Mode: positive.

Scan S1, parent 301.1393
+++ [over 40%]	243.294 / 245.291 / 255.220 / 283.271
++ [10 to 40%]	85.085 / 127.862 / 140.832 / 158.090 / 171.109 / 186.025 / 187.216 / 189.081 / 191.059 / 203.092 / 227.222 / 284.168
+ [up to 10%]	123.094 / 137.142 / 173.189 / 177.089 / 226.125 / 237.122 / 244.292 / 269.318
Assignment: Ion formula probably C16H22NaO4+. Another ion of the same compound would help confirm this. Retention time: 962 s.

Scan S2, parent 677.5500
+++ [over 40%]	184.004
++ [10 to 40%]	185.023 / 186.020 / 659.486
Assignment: Reads as inorganic or metal-containing ion. This scan alone may not settle the call. Retention time: 955 s.

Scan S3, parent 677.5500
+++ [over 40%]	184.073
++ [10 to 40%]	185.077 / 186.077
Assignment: Reads as inorganic or metal-containing ion. This scan alone may not settle the call. Retention time: 964 s.

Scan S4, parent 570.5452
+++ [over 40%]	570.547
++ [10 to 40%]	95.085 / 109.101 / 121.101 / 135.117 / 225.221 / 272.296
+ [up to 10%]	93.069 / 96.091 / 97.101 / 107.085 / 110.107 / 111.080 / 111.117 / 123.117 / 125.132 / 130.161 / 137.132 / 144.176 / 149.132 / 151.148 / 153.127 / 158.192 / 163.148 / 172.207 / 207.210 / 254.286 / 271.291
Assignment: Low-mass fragments fit 163.148 C12H19+, 153.127 C10H17O+, 151.148 C11H19+, 149.132 C11H17+, 137.132 C10H17+, 135.117 C10H15+, 125.132 C9H17+, 123.117 C9H15+, 121.101 C9H13+, 111.117 C8H15+, 109.101 C8H13+, 107.085 C8H11+, 97.101 C7H13+, 95.085 C7H11+, 93.069 C7H9+. No formula scored well. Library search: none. Retention time: 966 s.

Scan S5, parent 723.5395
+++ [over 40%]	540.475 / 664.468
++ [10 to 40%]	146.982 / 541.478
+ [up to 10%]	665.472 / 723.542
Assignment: Tentatively the lipid SM 34:2;O2 (C39H77N2O6P, [M+Na]+). Retention time: 976 s.
Peaks: 146.982 C2H5NaO4P+; 664.468 C36H68NNaO6P+ (C3H9N lost); 723.542 C39H77N2NaO6P+ precursor

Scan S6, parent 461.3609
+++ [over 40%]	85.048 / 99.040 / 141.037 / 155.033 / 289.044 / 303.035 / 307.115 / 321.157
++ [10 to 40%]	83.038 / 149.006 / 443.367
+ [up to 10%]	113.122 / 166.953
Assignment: Ion formula probably C29H49O4+. This scan alone may not settle the call. Much of the strong signal is not assigned to this ion. Retention time: 959 s.

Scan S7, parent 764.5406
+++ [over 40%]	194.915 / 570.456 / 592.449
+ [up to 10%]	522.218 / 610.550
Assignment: Ion formula probably C40H79NO10P+. This scan alone may not settle the call. Retention time: 956 s.

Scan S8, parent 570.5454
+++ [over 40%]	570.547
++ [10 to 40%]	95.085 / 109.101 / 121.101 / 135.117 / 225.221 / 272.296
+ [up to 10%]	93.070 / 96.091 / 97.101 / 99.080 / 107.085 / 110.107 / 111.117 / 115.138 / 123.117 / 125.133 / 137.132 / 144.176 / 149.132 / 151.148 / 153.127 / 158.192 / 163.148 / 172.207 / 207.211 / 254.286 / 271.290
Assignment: Low-mass fragments fit 163.148 C12H19+, 153.127 C10H17O+, 151.148 C11H19+, 149.132 C11H17+, 137.132 C10H17+, 135.117 C10H15+, 125.133 C9H17+, 123.117 C9H15+, 121.101 C9H13+, 111.117 C8H15+, 109.101 C8H13+, 107.085 C8H11+, 97.101 C7H13+, 95.085 C7H11+, 93.070 C7H9+. No formula scored well. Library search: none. Retention time: 957 s.

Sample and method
Organism or sample type: Homo sapiens
MS platform: LTQ Velos ETD
Method: LC-MS/MS lipidomics, positive mode
Clinical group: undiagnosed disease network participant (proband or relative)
Material: blood plasma
Dataset: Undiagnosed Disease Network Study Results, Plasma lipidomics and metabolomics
